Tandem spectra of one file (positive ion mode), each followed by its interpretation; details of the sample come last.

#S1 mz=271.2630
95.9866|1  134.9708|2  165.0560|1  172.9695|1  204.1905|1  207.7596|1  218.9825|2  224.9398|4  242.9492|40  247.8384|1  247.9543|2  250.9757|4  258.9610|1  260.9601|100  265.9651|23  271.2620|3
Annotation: Ion formula probably C17H35O2+. This scan alone may not settle the call. Some main peaks are unassigned, so the spectrum may be mixed. Eluted at 33 s.

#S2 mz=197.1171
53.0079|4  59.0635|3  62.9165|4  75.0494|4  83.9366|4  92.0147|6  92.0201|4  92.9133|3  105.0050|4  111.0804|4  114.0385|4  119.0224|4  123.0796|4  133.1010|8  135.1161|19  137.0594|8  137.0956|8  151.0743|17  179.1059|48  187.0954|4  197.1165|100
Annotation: Ion C11H17O3+, likely [M+H]+ of C11H16O3; structure open. Confidence 0.86. Eluted at 11 s.
Structure candidates for C11H16O3 [M+H]+, most likely first: Loliolide, CC1(C)CC(O)CC2(C)OC(=O)C=C12 (0.30); CC1(C)CC(O)CC2(C)OC1=CC2=O (0.07); CC1(C)C=CCC2(C)OC(=O)CC12O (in silico) (0.06); not listed (0.57)
Peak assignments: m/z 197.1165 precursor; m/z 179.1059 C11H15O2+; m/z 151.0743 C9H11O2+; m/z 137.0956 C9H13O+; m/z 137.0594 C8H9O2+; m/z 135.1161 C10H15+; m/z 133.1010 C10H13+; m/z 123.0796 C8H11O+; m/z 111.0804 C7H11O+

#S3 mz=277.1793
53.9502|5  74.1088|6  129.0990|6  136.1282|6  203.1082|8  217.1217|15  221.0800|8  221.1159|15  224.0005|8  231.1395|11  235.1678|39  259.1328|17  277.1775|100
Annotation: Ion formula probably C17H25O3+. This scan alone may not settle the call. Eluted at 9 s.

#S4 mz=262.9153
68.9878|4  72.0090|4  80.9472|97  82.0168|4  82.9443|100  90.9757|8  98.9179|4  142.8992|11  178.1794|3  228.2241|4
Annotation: Reads as inorganic or metal-containing ion. Confidence 0.80. Eluted at 35 s.

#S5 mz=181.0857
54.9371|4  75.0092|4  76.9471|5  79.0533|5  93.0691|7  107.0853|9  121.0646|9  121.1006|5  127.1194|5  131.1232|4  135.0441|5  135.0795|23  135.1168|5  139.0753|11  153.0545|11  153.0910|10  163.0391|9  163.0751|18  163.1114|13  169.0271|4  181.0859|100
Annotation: Ion C10H13O3+, likely [M+H]+ of C10H12O3; structure open. Confidence 0.83. Eluted at 25 s.
Structure candidates for C10H12O3 [M+H]+, most likely first: COc1ccc(CCC(=O)O)cc1 (0.11); not listed (0.89)
Peak assignments: m/z 181.0859 precursor; m/z 163.0751 C10H11O2+; m/z 153.0910 C9H13O2+; m/z 153.0545 C8H9O3+; m/z 139.0753 C8H11O2+; m/z 135.0795 C9H11O+; m/z 135.0441 C8H7O2+; m/z 121.0646 C8H9O+; m/z 107.0853 C8H11+; m/z 93.0691 C7H9+; m/z 79.0533 C6H7+

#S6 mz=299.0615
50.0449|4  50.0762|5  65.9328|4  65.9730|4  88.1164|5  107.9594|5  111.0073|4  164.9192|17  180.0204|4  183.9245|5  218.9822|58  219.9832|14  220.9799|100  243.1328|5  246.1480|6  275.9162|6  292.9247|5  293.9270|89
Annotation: Reads as inorganic or metal-containing ion. Confidence 0.80. Eluted at 33 s.

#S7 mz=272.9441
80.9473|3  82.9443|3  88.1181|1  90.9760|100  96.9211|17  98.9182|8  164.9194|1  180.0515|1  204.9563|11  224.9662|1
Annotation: Reads as inorganic or metal-containing ion. Confidence 0.80. Eluted at 34 s.

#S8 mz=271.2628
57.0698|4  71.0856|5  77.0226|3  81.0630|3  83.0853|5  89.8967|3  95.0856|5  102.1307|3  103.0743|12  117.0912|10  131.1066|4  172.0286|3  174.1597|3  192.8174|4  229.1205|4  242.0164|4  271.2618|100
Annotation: Ion C17H35O2+, likely [M+H]+ of C17H34O2; structure open. Confidence 0.86. Eluted at 6 s.
Structure candidates for C17H34O2 [M+H]+, most likely first: Methyl hexadecanoate, CCCCCCCCCCCCCCCC(=O)OC (0.17); undecyl hexanoate, CCCCCCCCCCCOC(=O)CCCCC (0.04); not listed (0.79)
Peak assignments: m/z 271.2618 precursor; m/z 131.1066 C7H15O2+; m/z 117.0912 C6H13O2+; m/z 103.0743 C5H11O2+; m/z 95.0856 C7H11+; m/z 83.0853 C6H11+; m/z 71.0856 C5H11+; m/z 57.0698 C4H9+

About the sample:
Source given for the study: environmental samples
Acquired on: LTQ Orbitrap Elite
Preparation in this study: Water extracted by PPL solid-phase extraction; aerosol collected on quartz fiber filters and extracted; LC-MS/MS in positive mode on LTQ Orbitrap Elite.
Sample metadata: site: Imperial Beach; setting: pier ocean water; extract: PPL solid-phase extraction; latitude and longitude as deposited: 32.58 N, 117.14 W; method: LC-MS/MS positive mode, LTQ Orbitrap Elite; material: seawater or river water
Project: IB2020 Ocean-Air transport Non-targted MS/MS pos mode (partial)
